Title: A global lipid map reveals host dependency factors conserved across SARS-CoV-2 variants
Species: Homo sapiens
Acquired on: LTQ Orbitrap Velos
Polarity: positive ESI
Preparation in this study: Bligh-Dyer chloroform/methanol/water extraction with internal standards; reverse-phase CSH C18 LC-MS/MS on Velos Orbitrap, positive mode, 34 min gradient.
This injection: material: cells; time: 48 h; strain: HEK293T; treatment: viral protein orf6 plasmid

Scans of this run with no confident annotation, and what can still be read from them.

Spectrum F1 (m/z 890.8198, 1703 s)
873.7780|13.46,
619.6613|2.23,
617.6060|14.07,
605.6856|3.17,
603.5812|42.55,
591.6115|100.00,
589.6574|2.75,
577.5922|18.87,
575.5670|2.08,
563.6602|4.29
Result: Ion formula probably C56H108NO6+.
Assigned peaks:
- 577.5922 C39H77O2+
- 591.6115 C40H79O2+

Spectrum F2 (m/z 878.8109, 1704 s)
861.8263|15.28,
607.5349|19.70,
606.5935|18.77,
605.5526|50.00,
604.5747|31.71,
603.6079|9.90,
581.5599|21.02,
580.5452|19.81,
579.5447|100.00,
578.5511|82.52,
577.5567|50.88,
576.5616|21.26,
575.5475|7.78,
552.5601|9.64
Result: Ion formula probably C55H106NO6+. The selected precursor is its M+2 isotope peak.

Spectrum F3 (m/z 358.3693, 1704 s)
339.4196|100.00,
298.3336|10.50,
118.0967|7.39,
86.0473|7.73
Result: Ion formula C22H48NO2+; adduct and structure open.
